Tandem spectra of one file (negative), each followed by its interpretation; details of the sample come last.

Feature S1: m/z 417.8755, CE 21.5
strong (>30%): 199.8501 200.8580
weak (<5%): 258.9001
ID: Likely inorganic or metal-containing ion. Observed at 0.6 min.

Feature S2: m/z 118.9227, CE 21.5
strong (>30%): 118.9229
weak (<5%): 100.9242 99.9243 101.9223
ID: Likely inorganic or metal-containing ion. Observed at 0.6 min.

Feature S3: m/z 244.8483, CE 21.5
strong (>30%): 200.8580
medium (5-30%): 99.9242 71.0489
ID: Likely inorganic or metal-containing ion. Observed at 0.6 min.

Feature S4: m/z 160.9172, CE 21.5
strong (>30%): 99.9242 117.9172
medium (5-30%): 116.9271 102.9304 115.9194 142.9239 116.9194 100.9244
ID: Likely inorganic or metal-containing ion. The spectrum may be mixed. Observed at 0.6 min.

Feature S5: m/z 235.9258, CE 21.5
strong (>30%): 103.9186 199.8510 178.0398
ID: Likely inorganic or metal-containing ion. A better scan would help confirm this. Observed at 0.6 min.

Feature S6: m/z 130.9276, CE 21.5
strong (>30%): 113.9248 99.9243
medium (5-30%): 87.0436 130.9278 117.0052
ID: Likely inorganic or metal-containing ion. Observed at 0.6 min.

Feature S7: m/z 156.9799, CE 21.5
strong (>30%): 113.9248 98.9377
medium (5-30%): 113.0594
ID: Likely inorganic or metal-containing ion. Observed at 0.6 min.

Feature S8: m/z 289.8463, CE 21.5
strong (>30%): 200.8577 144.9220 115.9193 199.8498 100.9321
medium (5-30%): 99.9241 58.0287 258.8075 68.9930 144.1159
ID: Likely inorganic or metal-containing ion. Observed at 0.6 min.

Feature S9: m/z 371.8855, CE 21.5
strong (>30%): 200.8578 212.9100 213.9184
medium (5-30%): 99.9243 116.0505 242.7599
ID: Likely inorganic or metal-containing ion. A better scan would help confirm this. Observed at 0.6 min.

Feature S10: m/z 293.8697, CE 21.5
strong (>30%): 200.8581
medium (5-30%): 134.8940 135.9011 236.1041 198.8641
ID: Likely inorganic or metal-containing ion. Observed at 0.6 min.

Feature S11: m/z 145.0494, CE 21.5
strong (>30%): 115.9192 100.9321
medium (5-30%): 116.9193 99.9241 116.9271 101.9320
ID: Likely inorganic or metal-containing ion. The spectrum may be mixed. Observed at 0.6 min.

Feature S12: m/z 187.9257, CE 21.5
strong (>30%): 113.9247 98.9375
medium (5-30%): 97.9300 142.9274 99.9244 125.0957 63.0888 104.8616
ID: Likely inorganic or metal-containing ion. Observed at 0.6 min.

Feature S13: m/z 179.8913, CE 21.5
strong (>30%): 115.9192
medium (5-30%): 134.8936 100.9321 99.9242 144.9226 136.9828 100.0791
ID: Likely inorganic or metal-containing ion. Observed at 0.6 min.

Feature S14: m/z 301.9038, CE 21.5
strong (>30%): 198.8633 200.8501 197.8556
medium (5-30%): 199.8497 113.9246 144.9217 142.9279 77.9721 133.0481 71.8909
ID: Likely inorganic or metal-containing ion. Observed at 0.6 min.

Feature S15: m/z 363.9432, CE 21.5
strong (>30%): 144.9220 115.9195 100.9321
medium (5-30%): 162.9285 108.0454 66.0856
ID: Likely inorganic or metal-containing ion. A better scan would help confirm this. Observed at 0.6 min.

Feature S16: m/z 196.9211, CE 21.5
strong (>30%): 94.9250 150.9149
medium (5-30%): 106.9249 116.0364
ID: Likely inorganic or metal-containing ion. A better scan would help confirm this. Observed at 0.7 min.

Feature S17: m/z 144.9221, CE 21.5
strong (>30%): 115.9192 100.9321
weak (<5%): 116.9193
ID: Likely inorganic or metal-containing ion. Observed at 0.7 min.

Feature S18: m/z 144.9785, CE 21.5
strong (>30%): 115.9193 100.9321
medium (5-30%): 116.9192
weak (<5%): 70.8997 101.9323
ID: Likely inorganic or metal-containing ion. The spectrum may be mixed. Observed at 0.7 min.

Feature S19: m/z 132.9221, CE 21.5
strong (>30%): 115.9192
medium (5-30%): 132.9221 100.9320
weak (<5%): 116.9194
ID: Likely inorganic or metal-containing ion. A better scan would help confirm this. Observed at 0.7 min.

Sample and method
Organism: Solanum lycopersicum
Mass spectrometer: Thermo Q Exactive Plus Orbitrap
This injection: extract: isopropanol/chloroform/methanol lipid extraction; material: roots; treatment: control (no waterlogging); strain: Moneymaker; method: C30 reversed phase, negative mode
Project: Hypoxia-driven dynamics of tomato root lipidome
